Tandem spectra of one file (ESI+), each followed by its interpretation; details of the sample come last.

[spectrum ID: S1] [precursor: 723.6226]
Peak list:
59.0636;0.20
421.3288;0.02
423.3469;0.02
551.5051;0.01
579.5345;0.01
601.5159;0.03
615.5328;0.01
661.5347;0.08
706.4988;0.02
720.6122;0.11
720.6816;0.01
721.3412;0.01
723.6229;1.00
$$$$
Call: Tentative composition C43H83N2O6+. Another ion of the same compound would help confirm this. tR 528 s.

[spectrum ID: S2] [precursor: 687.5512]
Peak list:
313.2760;0.02
341.3050;0.03 C21H41O3+
369.3376;0.01 C23H45O3+
383.3160;0.01 C23H43O4+
409.3298;0.03
431.3094;0.01
565.5551;0.01 C37H73O3+ (C4H3NaO3 lost)
577.4254;0.02
577.5153;0.20
599.4956;0.02
607.5619;0.13
642.5909;0.01
642.6134;0.01
687.5504;1.00 C41H76NaO6+ (precursor)
$$$$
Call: Tentative composition C41H76NaO6+. tR 530 s.

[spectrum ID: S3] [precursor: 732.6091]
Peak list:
184.0725;0.04 C9H12O4+•
203.1795;0.04 C15H23+
269.2265;0.03 C20H29+
287.2377;0.06 C20H31O+
341.3054;0.02 C21H41O3+
409.3296;0.07 C25H45O4+
411.3470;0.29 C25H47O4+
431.3147;0.08 C27H43O4+
435.3477;0.03 C27H47O4+
575.5004;0.06 C37H67O4+ (C8H15NO2 lost)
599.5023;0.02 C39H67O4+ (C6H15NO2 lost)
603.5334;0.07 C39H71O4+ (C6H11NO2 lost)
627.5337;0.06 C41H71O4+ (C4H11NO2 lost)
708.6142;0.05
708.6996;0.02
715.5845;0.04 C45H79O6+ (NH3 lost)
724.6249;0.11
732.6117;1.00 C45H82NO6+ (precursor)
$$$$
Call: Tentative composition C45H82NO6+. tR 531 s.

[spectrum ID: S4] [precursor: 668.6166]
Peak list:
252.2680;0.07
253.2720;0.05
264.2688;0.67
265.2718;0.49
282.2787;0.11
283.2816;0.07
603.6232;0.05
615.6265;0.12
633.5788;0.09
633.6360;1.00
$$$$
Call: Composition C41H82NO5+; not identified further. This scan alone may not settle the call. Some main peaks are unassigned, so the spectrum may be mixed. tR 533 s.

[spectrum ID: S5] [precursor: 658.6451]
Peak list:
252.2671;0.08 C17H34N+
264.2686;1.00 C18H34N+
282.2785;0.15 C18H36NO+
614.6245;0.12 C42H80NO+ (C2H4O lost)
632.6332;1.00 C42H82NO2+ (C2H2 lost)
647.4566;0.08
650.4656;0.39
650.6409;0.14
658.6483;0.35 C44H84NO2+ (precursor)
$$$$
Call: Tentative composition C44H84NO2+. This scan alone may not settle the call. tR 535 s.

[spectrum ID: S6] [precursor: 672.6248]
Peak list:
252.2689;0.01 C17H34N+
264.2683;0.12 C18H34N+
282.2780;0.02 C18H36NO+
397.3320;0.01
398.3315;0.02
399.3375;0.02
553.5128;0.02
614.6248;0.02 C42H80NO+ (H3NaO2 lost)
632.6309;0.19
647.4588;0.02
650.4684;0.06
650.6406;0.02
658.4998;0.01
658.6447;0.16
672.6238;1.00 C42H83NNaO3+ (precursor)
$$$$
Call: A weak lead: Cer 42:1;O2, C42H83NO3, [M+Na]+. Another ion of the same compound would help confirm this. tR 535 s.

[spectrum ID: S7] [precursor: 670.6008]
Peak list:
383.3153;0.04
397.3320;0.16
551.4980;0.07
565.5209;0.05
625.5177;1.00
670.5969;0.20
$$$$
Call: Tentative composition C40H80NO6+. This scan alone may not settle the call. Some main peaks are unassigned, so the spectrum may be mixed. tR 540 s.

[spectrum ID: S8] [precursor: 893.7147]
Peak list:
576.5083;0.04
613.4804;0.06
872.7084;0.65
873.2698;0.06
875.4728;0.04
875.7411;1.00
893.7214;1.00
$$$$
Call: Tentative composition C55H98NaO7+. Another ion of the same compound would help confirm this. Some main peaks are unassigned, so the spectrum may be mixed. tR 541 s.

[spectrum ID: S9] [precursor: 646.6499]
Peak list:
252.2681;0.03 C17H34N+
264.2685;0.35 C18H34N+
278.2833;0.02 C19H36N+
282.2785;0.06 C18H36NO+
575.5017;0.37
616.6384;0.02 C42H82NO+ (CH2O lost)
628.6346;0.08 C43H82NO+ (H2O lost)
646.6486;1.00 C43H84NO2+ (precursor)
$$$$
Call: Composition C43H84NO2+; not identified further. Likely class: Sphingolipids. tR 542 s.

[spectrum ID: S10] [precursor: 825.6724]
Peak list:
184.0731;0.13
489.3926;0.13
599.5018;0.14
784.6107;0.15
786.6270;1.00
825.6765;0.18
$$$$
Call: Tentative composition C51H89N2O6+. Another ion of the same compound would help confirm this. tR 548 s.

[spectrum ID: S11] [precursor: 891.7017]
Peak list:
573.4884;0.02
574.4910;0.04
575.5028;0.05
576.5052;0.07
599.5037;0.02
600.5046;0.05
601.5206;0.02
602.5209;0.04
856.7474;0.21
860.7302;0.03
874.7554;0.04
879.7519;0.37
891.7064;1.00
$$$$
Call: Tentative composition C55H96NaO7+. Another ion of the same compound would help confirm this. tR 549 s.

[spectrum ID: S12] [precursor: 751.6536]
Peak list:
59.0635;0.19
383.3153;0.33 C23H43O4+
411.3468;0.37 C25H47O4+
551.5023;0.07 C35H67O4+
579.5342;0.45 C37H71O4+ (C8H16N2O2 lost)
684.6110;0.42 C41H82NO6+ (C4H5N lost)
751.6544;1.00 C45H87N2O6+ (precursor)
$$$$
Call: Tentative composition C45H87N2O6+. Another ion of the same compound would help confirm this. tR 550 s.

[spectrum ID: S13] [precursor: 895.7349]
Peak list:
179.1419;0.01 C12H19O+
277.2150;0.03 C18H29O2+
575.5016;0.01 C37H67O4+
576.5035;0.01
588.4693;0.01
601.5173;0.12 C39H69O4+
613.4805;0.12 C39H65O5+
615.4962;0.10 C39H67O5+
639.4987;0.01 C41H67O5+
812.6536;0.03 C51H88O7+•
844.7142;0.01
861.6948;0.16 C56H93O6+ (CH6O lost)
892.9135;0.01
895.7356;1.00 C57H99O7+ (precursor)
$$$$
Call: Tentative composition C57H99O7+. This scan alone may not settle the call. tR 551 s.
Candidates for C57H98O7 [M+H]+, with the chance of each: 10% CCCCCCCC=CCC=CCCCCCCCCCCCC(=O)OCC1OC(OC2CCC3(C)C(=CCC4C3CCC3(C)C(C(C)CCCC(C)C)CCC43)C2)C(O)C(O)C1O; 6% CCCCCCCCC=CCCCCCCCC(=O)OCCCCCCC(CCCCCCOC(=O)CCCCCCCC=CCCCCCCCC)OC(=O)Oc1ccc(C)cc1; 3% CCCCCCCCC=CCCCCCCCCCCCC(=O)OCC1OC(OC2CCC3(C)C(=CCC4C3CCC3(C)C(C(C)C=CC(CC)C(C)C)CCC43)C2)C(O)C(O)C1O; 81% not listed

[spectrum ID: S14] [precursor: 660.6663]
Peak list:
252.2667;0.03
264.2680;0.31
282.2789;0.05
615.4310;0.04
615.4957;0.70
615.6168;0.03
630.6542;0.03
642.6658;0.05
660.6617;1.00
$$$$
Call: Tentative composition C44H86NO2+. tR 557 s.

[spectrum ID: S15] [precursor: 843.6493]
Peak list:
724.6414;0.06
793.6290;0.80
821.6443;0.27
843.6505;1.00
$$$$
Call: Tentative composition C53H88NaO6+. tR 560 s.

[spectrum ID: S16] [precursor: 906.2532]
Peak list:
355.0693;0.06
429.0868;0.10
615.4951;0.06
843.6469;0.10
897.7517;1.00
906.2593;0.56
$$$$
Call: Reads as siloxane background ion. This scan alone may not settle the call. tR 561 s.

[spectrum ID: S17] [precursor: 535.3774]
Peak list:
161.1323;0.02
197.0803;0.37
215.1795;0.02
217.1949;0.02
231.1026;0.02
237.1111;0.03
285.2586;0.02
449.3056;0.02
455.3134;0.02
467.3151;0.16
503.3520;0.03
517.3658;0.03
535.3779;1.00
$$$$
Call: Neutral losses: C5H8 to 467.3151. Ranked ion formulas (unconfirmed): C35H51O4+ (score 0.82, explains 96%). Under C35H51O4+: fragments: 517.3658 C35H49O3+, 503.3520 C34H47O3+, 467.3151 C30H43O4+, 455.3134 C29H43O4+, 449.3056 C30H41O3+, 285.2586 C21H33+, 237.1111 C13H17O4+, 231.1026 C14H15O3+, 217.1949 C16H25+, 215.1795 C16H23+, 197.0803 C10H13O4+, 161.1323 C12H17+. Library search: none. tR 565 s.

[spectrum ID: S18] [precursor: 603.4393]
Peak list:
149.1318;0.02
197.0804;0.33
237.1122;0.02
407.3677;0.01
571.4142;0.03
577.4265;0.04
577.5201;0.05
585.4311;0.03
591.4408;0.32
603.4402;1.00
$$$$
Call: Ranked ion formulas (unconfirmed): C40H59O4+ (score 0.71, explains 91%); C32H63N2O6S+ (score 0.16, explains 91%). The first would be C40H58O4 as [M+H]+. Under C40H59O4+: fragment formulas: 585.4311 C40H57O3+, 577.4265 C38H57O4+, 571.4142 C39H55O3+, 407.3677 C30H47+, 237.1122 C13H17O4+, 197.0804 C10H13O4+, 149.1318 C11H17+. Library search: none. tR 565 s.

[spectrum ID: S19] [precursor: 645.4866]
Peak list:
197.0806;0.34 C10H13O4+
237.1126;0.03 C13H17O4+
591.4413;0.02 C39H59O4+ (C4H6 lost)
603.4413;0.26 C40H59O4+ (C3H6 lost)
603.5332;0.14
613.4599;0.02 C42H61O3+ (CH4O lost)
627.4777;0.03 C43H63O3+ (H2O lost)
645.4876;1.00 C43H65O4+ (precursor)
$$$$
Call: Tentative composition C43H65O4+. Likely class: Prenol lipids. tR 565 s.

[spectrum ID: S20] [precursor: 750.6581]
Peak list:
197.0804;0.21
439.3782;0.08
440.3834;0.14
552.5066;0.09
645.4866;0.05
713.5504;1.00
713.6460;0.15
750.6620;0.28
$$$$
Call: Tentative composition C46H88NO6+. This scan alone may not settle the call. Some main peaks are unassigned, so the spectrum may be mixed. tR 566 s.

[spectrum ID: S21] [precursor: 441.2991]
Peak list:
151.0746;0.04 C9H11O2+
154.0618;0.05
181.0860;0.08 C10H13O3+
189.1645;0.05 C14H21+
195.1016;0.06 C11H15O3+
197.0798;0.96 C10H13O4+
219.1010;0.05 C13H15O3+
231.0996;0.06
237.1150;0.09
263.1309;0.05
349.2102;0.05
367.2241;0.05 C24H31O3+ (C4H10O lost)
381.2418;0.08 C25H33O3+ (C3H8O lost)
387.2509;0.09 C24H35O4+ (C4H6 lost)
399.2533;0.70 C25H35O4+ (C3H6 lost)
409.2740;0.06 C27H37O3+ (CH4O lost)
423.2856;0.14
441.2996;1.00 C28H41O4+ (precursor)
$$$$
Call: Tentative composition C28H41O4+. This scan alone may not settle the call. tR 567 s.

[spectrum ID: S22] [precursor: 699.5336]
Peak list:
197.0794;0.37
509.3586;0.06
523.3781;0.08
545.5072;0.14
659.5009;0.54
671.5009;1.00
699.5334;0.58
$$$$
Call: Reads as inorganic or metal-containing ion. tR 569 s.

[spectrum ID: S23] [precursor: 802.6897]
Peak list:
184.0721;0.03
465.3951;0.08 C29H53O4+
467.4096;0.13 C29H55O4+
491.4097;0.19 C31H55O4+
493.4275;0.10 C31H57O4+
505.4258;0.08 C32H57O4+
519.4404;0.07 C33H59O4+
521.4540;0.05 C33H61O4+
531.4421;0.04 C34H59O4+
547.4735;0.10 C35H63O4+
573.4902;0.07 C37H65O4+
575.5024;0.34 C37H67O4+
603.5331;0.05 C39H71O4+ (C11H21NO2 lost)
744.6199;0.05
764.6791;0.15 C47H90NO6+ (C3H2 lost)
779.6898;0.43
785.6625;0.06 C50H89O6+ (NH3 lost)
802.6935;1.00 C50H92NO6+ (precursor)
$$$$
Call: Tentative composition C50H92NO6+. This scan alone may not settle the call. tR 570 s.

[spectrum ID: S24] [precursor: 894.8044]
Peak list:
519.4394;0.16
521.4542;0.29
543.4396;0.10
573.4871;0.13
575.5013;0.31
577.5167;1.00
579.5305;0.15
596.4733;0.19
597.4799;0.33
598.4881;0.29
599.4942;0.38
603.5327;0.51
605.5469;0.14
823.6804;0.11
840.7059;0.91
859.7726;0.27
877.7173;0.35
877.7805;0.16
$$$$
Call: Tentative composition C55H106NO7+. The selected precursor is its M+2 isotope peak. tR 576 s.

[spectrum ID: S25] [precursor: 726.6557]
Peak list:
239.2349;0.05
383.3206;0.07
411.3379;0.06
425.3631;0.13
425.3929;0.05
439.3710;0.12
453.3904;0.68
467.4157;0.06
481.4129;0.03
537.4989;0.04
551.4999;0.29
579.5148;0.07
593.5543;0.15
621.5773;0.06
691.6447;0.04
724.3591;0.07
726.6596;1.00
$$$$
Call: Tentative composition C44H88NO6+. tR 577 s.

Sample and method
Source: Rattus norvegicus
Preparation in this study: Lipid extraction from supraspinatus muscle.
Sample: health: rotator cuff tear; setting: right shoulder; time: 60 days after surgery; material: supraspinatus muscle
Dataset: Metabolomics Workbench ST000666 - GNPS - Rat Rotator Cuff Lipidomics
Keywords: Metabolomics Workbench, ST000666, MS analysis
